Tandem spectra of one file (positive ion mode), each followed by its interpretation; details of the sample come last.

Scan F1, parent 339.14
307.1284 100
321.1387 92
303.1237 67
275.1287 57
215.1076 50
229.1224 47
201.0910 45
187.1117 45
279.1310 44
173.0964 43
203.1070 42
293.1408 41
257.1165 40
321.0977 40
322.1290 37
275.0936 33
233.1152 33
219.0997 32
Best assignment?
No confident formula. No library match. Retention time: 248 s.

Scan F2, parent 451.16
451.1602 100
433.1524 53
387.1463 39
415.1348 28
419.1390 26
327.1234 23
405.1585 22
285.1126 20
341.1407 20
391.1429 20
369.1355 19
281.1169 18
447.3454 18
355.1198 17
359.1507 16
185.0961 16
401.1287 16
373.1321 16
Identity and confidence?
No confident formula. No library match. Retention time: 266 s.

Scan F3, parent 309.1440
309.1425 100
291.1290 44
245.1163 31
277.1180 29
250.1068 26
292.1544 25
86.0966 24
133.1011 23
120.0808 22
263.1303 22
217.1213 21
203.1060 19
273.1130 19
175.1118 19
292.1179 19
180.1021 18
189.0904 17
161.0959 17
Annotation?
Small ions: 133.1011 C10H13+, 120.0808 C8H10N+, 86.0966 C5H12N+. Commonly read as 120.0808 (phenylalanine immonium), 86.0966 (leucine or isoleucine immonium), though other structures fit. No confident formula. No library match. Retention time: 247 s.

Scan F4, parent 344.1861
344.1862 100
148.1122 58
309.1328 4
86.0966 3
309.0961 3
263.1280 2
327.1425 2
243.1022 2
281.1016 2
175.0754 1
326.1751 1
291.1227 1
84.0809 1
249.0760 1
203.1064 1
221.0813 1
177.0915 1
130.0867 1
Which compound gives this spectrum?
Small ions: 148.1122 C10H14N+, 86.0966 C5H12N+. No confident formula. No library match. Retention time: 251 s.

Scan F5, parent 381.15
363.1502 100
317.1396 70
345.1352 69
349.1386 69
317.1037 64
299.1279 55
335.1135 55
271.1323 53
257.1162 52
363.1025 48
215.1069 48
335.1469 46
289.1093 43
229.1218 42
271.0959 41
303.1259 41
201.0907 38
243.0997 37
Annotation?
Likely calcium adduct ion: CaC14H31NO6S+. Estimated probability 0.53. Retention time: 244 s.

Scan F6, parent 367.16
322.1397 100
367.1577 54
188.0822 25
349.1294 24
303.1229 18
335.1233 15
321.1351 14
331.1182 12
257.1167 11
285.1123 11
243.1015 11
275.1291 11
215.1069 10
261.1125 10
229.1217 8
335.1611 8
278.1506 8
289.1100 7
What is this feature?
No confident formula. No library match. Retention time: 257 s.

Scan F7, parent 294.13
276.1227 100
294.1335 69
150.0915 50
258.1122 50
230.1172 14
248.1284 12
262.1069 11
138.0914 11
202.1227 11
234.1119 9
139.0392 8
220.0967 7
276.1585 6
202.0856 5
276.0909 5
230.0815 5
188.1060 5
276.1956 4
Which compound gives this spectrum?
Small ions: 150.0915 C9H12NO+, 139.0392 C7H7O3+, 138.0914 C8H12NO+. No confident formula. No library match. Retention time: 251 s.

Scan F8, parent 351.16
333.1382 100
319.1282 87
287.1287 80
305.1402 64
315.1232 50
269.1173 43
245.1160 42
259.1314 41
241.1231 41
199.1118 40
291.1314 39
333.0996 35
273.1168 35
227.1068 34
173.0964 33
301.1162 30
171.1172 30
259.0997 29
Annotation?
Small ions: 171.1172 C13H15+. No confident formula. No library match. Retention time: 250 s.

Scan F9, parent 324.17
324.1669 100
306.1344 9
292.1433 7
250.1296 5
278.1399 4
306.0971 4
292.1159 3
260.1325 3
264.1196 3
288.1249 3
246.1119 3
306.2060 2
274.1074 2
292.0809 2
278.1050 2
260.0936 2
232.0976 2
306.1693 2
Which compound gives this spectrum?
Likely calcium adduct ion: CaC12H30NO6+. Estimated probability 0.67. Retention time: 264 s.

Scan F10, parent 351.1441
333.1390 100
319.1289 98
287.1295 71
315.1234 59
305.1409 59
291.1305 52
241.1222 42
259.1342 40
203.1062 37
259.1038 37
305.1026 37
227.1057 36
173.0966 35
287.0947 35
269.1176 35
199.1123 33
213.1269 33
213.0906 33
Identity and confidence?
No confident formula. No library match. Retention time: 247 s.

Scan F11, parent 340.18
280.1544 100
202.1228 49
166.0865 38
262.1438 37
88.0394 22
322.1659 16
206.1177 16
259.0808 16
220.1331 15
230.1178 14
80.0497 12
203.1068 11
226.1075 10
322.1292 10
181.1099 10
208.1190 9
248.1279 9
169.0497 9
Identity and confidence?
Likely calcium adduct ion: CaC16H30NO4+. Estimated probability 0.53. Retention time: 263 s.

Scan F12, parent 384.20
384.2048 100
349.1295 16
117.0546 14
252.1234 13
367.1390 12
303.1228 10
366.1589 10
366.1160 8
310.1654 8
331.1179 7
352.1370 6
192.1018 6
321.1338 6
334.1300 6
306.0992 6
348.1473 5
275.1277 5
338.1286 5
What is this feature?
Small ions: 117.0546 C5H9O3+. No confident formula. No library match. Retention time: 265 s.

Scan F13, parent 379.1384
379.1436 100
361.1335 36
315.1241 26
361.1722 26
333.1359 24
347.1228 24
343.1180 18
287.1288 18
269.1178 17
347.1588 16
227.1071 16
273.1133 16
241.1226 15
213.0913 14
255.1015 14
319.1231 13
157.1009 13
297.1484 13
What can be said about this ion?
Small ions: 157.1009 C12H13+. No confident formula. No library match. Retention time: 251 s.

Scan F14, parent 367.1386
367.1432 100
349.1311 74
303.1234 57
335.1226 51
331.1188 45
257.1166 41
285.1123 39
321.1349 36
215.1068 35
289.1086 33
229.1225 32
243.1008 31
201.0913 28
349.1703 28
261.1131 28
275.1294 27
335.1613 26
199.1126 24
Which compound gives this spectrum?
No confident formula. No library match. Retention time: 263 s.

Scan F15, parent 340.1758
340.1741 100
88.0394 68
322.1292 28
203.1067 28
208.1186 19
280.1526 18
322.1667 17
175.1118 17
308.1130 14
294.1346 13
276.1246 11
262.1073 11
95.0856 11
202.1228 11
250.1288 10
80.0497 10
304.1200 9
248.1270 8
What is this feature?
Small ions: 95.0856 C7H11+, 88.0394 C3H6NO2+, 80.0497 C5H6N+. No confident formula. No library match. Retention time: 249 s.

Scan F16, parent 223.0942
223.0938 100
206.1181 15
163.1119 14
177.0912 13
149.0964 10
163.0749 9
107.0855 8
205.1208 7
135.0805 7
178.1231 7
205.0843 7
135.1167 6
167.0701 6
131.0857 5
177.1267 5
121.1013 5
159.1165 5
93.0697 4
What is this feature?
Small ions: 121.1013 C9H13+, 107.0855 C8H11+, 93.0697 C7H9+. No confident formula. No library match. Retention time: 262 s.

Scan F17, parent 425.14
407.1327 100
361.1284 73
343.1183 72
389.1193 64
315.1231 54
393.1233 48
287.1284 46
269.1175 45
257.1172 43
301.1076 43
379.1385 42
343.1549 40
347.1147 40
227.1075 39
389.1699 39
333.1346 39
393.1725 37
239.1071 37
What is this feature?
Likely calcium adduct ion: CaC15H31NO8S+. A better scan would help confirm this. Estimated probability 0.69. Retention time: 252 s.

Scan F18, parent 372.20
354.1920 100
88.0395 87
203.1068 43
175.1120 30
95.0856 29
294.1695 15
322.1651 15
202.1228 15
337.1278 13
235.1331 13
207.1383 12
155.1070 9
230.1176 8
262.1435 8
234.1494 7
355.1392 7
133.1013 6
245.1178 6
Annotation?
Small ions: 155.1070 C9H15O2+, 133.1013 C10H13+, 95.0856 C7H11+, 88.0395 C3H6NO2+. No confident formula. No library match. Retention time: 267 s.

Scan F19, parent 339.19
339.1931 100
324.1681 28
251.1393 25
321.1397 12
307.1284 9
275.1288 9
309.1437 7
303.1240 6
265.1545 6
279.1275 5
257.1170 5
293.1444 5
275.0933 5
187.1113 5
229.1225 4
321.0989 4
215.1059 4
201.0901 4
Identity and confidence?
No confident formula. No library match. Retention time: 244 s.

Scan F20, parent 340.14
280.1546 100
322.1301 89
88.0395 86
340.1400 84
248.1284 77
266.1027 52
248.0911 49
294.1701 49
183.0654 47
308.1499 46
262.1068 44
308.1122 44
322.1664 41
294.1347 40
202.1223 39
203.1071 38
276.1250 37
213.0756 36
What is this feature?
Small ions: 88.0395 C3H6NO2+. No confident formula. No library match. Retention time: 254 s.

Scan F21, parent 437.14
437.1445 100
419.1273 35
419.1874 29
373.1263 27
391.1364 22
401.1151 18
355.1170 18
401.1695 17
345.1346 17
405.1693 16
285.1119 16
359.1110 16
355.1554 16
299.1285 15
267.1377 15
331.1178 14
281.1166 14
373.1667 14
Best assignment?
Likely metal adduct ion. Estimated probability 0.63. Retention time: 262 s.

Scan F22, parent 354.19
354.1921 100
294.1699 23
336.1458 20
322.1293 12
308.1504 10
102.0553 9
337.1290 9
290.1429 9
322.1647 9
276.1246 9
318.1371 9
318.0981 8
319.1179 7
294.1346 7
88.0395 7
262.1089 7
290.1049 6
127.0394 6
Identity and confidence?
Small ions: 127.0394 C6H7O3+, 102.0553 C4H8NO2+, 88.0395 C3H6NO2+. No confident formula. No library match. Retention time: 267 s.

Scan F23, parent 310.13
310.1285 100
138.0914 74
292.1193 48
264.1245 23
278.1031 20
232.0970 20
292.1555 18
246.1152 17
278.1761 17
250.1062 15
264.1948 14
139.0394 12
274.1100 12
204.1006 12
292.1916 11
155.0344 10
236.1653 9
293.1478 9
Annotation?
Small ions: 155.0344 C7H7O4+, 139.0394 C7H7O3+, 138.0914 C8H12NO+. No confident formula. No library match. Retention time: 245 s.

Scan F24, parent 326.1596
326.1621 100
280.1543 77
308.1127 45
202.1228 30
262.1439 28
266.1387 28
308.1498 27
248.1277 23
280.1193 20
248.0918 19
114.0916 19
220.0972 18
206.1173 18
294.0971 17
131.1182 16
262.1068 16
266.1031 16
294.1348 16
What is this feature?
Small ions: 131.1182 C6H15N2O+, 114.0916 C6H12NO+. No confident formula. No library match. Retention time: 251 s.

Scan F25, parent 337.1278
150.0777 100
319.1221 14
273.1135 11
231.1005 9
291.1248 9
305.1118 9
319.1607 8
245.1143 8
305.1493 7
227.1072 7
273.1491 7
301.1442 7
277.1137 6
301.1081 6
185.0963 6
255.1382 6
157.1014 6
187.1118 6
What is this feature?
Small ions: 157.1014 C12H13+, 150.0777 C6H8N5+. No confident formula. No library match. Retention time: 258 s.

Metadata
Source given for the study: environmental samples
Mass spectrometer: Q Exactive
Sample: extract: PPL solid-phase extraction, methanol elution; material: seawater dissolved organic matter; method: C18 reverse phase, positive ESI, Q Exactive
Dataset: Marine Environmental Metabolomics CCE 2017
